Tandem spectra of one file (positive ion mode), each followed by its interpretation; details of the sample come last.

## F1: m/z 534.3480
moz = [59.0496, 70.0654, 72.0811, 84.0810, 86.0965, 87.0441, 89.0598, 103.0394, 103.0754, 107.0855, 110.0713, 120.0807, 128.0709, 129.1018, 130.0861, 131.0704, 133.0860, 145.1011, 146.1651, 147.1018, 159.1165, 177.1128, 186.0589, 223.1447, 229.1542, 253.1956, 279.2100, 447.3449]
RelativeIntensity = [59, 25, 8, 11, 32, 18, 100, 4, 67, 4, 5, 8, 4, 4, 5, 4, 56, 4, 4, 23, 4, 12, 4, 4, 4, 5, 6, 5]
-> Tentative composition C23H52NO12+. Likely class: Organooxygen compounds. tR 3.2 min.
Annotated peaks: m/z 59.0496 C3H7O+; m/z 87.0441 C4H7O2+; m/z 89.0598 C4H9O2+; m/z 103.0754 C5H11O2+; m/z 131.0704 C6H11O3+; m/z 145.1011 C11H13+; m/z 147.1018 C7H15O3+; m/z 159.1165 C12H15+; m/z 177.1128 C8H17O4+; m/z 253.1956 C19H25+; m/z 279.2100 C21H27+

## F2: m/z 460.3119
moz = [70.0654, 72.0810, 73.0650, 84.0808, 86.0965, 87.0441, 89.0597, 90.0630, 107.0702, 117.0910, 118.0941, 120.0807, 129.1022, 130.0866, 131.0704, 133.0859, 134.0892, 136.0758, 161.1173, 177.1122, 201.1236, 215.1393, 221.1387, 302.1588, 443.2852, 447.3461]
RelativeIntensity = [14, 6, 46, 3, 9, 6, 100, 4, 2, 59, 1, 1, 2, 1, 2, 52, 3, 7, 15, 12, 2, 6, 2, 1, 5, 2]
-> [M+NH4]+ of C20H42O10, probably PEG-10EO, CCOCCOCCOCCOCCOCCOCCOCCOCCOCCO. tR 3.2 min.
Annotated peaks: m/z 73.0650 C4H9O+; m/z 87.0441 C4H7O2+; m/z 89.0597 C4H9O2+; m/z 117.0910 C6H13O2+; m/z 161.1173 C8H17O3+; m/z 177.1122 C8H17O4+; m/z 443.2852 C20H43O10+
Possible structures for C20H42O10 [M+NH4]+ (probability): PEG-10EO, CCOCCOCCOCCOCCOCCOCCOCCOCCOCCO: 0.73; something else: 0.27

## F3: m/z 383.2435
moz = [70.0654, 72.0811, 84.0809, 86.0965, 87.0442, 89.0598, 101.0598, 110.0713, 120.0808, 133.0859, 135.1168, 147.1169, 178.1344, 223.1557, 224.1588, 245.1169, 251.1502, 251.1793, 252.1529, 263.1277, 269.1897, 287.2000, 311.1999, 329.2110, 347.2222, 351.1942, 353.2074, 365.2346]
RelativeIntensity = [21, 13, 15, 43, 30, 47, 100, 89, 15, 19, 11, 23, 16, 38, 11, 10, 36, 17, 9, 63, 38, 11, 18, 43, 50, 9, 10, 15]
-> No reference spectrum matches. No confident formula. Neutral losses: H2O to 365.2346, 2 H2O to 347.2222, 3 H2O to 329.2110. By mass alone: 147.1169 C11H15+, 135.1168 C10H15+, 120.0808 C8H10N+, 110.0713 C5H8N3+, 101.0598 C5H9O2+, 89.0598 C4H9O2+, 87.0442 C4H7O2+, 86.0965 C5H12N+, 84.0809 C5H10N+, 72.0811 C4H10N+, 70.0654 C4H8N+. Commonly read as 120.0808 (phenylalanine immonium), 110.0713 (histidine immonium), 89.0598 (polyethylene glycol unit), though other structures fit. tR 3.2 min.

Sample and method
Source: Homo sapiens
Mass spectrometer: Q Exactive
Study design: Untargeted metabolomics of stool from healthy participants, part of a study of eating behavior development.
Clinical group: healthy
Material: stool
Extract: ethanol-water (9:1)
Method: C18 RP-UHPLC, Q Exactive, positive mode
Title: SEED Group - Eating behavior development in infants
